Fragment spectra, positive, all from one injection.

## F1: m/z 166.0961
[107.0613, 4] C6H7N2+ (loss of C2H5NO) | [120.0825, 4] | [124.0634, 6] C6H8N2O+• | [124.0857, 17] C6H10N3+ (loss of C2H2O) | [125.0577, 2] C5H7N3O+• | [125.0867, 6] | [138.9400, 3] | [148.0922, 4] | [149.0193, 3] | [166.0970, 100] C8H12N3O+ precursor
Interpretation: Ion formula probably C8H12N3O+. A better scan would help confirm this. Confidence 0.63. Retention time: 517 s.

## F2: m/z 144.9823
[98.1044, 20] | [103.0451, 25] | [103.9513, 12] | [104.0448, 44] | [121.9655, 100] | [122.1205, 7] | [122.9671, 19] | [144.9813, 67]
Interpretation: Likely inorganic or metal-containing ion. Confidence 0.80. Retention time: 523 s.

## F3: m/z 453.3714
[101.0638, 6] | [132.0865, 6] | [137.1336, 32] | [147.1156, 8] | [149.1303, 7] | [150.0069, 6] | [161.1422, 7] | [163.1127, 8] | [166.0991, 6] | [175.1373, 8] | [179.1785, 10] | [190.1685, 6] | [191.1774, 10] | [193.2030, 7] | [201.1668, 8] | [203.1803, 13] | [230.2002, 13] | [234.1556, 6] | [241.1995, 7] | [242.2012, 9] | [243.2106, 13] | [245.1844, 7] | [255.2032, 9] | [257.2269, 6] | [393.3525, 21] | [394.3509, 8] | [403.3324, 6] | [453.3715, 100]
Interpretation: Ion formula probably C31H49O2+. Retention time: 526 s.

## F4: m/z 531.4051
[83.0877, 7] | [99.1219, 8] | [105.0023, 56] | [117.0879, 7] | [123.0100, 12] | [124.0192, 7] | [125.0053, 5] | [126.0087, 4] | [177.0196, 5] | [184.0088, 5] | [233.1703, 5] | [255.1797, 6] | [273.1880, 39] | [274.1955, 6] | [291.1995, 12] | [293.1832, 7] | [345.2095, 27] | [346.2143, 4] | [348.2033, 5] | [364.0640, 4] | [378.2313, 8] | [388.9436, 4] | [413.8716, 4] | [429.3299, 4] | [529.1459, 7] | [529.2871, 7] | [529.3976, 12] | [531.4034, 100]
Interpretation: The ion is C30H59O5S+. Retention time: 535 s.

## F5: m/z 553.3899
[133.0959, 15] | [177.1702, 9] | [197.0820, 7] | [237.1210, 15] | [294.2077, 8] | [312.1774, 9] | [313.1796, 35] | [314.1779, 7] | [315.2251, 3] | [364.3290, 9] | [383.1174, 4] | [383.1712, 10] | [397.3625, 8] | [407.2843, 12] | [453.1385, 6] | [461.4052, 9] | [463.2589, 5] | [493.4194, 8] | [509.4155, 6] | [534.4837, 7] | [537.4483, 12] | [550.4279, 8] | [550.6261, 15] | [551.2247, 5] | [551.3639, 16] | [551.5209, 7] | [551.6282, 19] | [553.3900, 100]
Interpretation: Ion formula probably C33H54NaO5+. A better scan would help confirm this. Retention time: 535 s.

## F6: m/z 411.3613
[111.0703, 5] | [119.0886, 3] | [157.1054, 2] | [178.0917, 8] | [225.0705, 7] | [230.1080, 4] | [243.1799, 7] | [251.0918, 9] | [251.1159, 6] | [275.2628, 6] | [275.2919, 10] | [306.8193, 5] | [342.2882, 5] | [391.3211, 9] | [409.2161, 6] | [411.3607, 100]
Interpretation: Ion formula probably C29H47O+. A better scan would help confirm this. Retention time: 537 s.

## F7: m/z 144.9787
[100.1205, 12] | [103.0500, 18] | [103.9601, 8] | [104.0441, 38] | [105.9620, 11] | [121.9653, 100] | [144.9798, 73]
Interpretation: Likely inorganic or metal-containing ion. A better scan would help confirm this. Confidence 0.74. Retention time: 541 s.

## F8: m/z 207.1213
[147.0831, 3] | [147.1062, 4] | [164.0938, 7] | [165.1145, 65] C8H13N4+ (loss of H3NaO) | [166.0983, 27] C8H12N3O+ (loss of H4NNa) | [167.1942, 2] | [191.0995, 8] | [207.1227, 100] C8H16N4NaO+ precursor
Interpretation: Ion formula probably C8H16N4NaO+. This ion alone may not settle the call. Confidence 0.90. Retention time: 556 s.

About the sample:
Organism: Homo sapiens
MS platform: maXis
Preparation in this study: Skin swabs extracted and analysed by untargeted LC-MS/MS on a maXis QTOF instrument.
Run details: clinical group: healthy; material: skin swab
Dataset: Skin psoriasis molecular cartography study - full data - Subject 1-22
Keywords: Skin, Psoriasis
